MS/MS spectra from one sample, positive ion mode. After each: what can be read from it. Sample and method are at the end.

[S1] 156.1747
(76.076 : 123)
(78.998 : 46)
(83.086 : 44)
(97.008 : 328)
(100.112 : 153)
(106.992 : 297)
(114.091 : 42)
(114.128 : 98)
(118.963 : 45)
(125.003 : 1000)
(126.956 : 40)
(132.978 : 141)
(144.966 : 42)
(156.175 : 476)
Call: Composition C10H22N+; not identified further. Some main peaks are unassigned, so the spectrum may be mixed. Observed at 0.6 min.

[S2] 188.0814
(85.029 : 185)
(86.097 : 185)
(87.045 : 42)
(88.022 : 111)
(99.044 : 194)
(132.102 : 141)
(143.118 : 101)
(145.050 : 115)
(145.078 : 181) = C9H9N2+ (HNCO lost)
(161.086 : 126)
(162.093 : 41)
(171.058 : 1000) = C10H7N2O+ (NH3 lost)
(172.059 : 127)
(188.082 : 496) = C10H10N3O+ precursor
Call: Ion C10H10N3O+, likely [M+H]+ of C10H9N3O; structure open. Confidence 0.77. Observed at 0.6 min.

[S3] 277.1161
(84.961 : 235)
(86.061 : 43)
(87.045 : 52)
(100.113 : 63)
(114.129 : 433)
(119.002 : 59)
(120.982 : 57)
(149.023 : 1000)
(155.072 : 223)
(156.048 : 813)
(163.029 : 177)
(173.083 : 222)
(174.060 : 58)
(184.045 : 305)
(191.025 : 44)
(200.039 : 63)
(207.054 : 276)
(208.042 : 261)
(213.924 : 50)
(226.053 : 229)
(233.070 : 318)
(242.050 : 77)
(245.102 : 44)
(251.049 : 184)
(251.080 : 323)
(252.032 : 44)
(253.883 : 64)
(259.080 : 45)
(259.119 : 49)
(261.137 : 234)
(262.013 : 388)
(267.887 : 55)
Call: Probably not a sample metabolite as such: calcium adduct ion, CaC11H25O3S+. Confidence 0.52. Observed at 0.6 min.

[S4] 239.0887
(87.045 : 29) = C4H7O2+
(88.041 : 29)
(89.060 : 106) = C4H9O2+
(103.039 : 39) = C4H7O3+
(114.129 : 25)
(126.092 : 17)
(133.086 : 59)
(149.071 : 43)
(151.088 : 14)
(178.061 : 208)
(192.078 : 8)
(194.945 : 9)
(195.088 : 156)
(195.123 : 125)
(200.920 : 10)
(203.913 : 14)
(205.073 : 8)
(239.089 : 1000) = C10H16NaO5+ precursor
Call: [M+Na]+ of C10H16O5, probably Lactone G (AA-DEG), O=C1CCCCC(=O)OCCOCCO1. Another ion of the same compound would help confirm this. Confidence 0.71. Observed at 0.6 min.

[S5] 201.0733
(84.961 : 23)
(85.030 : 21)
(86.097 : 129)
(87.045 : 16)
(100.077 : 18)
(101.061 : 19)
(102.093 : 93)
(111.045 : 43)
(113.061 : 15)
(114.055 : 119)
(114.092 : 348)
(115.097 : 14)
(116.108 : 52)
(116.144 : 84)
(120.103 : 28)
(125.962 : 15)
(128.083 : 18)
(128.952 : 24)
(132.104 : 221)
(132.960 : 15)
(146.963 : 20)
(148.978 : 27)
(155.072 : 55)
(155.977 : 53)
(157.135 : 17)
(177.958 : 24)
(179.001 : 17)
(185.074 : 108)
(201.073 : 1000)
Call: Formula: undetermined. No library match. Observed at 0.6 min.

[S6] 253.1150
(87.045 : 96) = C4H7O2+
(89.060 : 204) = C4H9O2+
(103.040 : 60) = C4H7O3+
(103.076 : 139) = C5H11O2+
(107.070 : 128) = C4H11O3+
(114.129 : 41)
(133.088 : 63)
(149.071 : 803) = C8H9N2O+
(167.083 : 39) = C8H11N2O2+ (C4H6O2 lost)
(191.084 : 95) = C10H11N2O2+ (C2H6O2 lost)
(192.076 : 363)
(193.097 : 288) = C10H13N2O2+ (C2H4O2 lost)
(208.108 : 86)
(209.106 : 182)
(213.925 : 54)
(223.147 : 52)
(237.060 : 46)
(253.116 : 1000)
Call: Tentative composition C12H17N2O4+. This spectrum alone may not be enough to confirm it. Confidence 0.56. Observed at 0.6 min.
Candidates for C12H16N2O4 [M+H]+, with the chance of each: 3-ethyl-2,5-pyrazinedipropanoic acid, CCc1nc(CCC(=O)O)cnc1CCC(=O)O (0.23) | Cc1nc(CCC(=O)O)c(C)nc1CCC(=O)O (0.06) | other (0.71)

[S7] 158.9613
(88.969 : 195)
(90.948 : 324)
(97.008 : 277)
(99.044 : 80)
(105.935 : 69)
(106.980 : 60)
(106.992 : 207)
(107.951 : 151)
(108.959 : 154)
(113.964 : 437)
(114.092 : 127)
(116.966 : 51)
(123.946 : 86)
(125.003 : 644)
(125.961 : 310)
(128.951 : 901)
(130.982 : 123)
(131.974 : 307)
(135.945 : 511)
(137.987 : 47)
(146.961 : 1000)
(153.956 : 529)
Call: Likely inorganic or metal-containing ion. Confidence 0.80. Observed at 0.7 min.

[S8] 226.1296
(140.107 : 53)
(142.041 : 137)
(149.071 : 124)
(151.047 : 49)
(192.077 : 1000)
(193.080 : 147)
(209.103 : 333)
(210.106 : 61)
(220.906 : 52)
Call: Tentative composition C9H16N5O2+. Some main peaks are unassigned, so the spectrum may be mixed. Observed at 0.7 min.

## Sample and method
Source: Homo sapiens
Mass spectrometer: Q Exactive
Preparation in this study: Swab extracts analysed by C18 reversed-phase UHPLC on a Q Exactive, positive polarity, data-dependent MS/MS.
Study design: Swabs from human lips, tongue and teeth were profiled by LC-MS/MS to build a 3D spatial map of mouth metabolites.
Material: mouth swab
Method: C18 RP-UHPLC, Q Exactive, positive mode
Study: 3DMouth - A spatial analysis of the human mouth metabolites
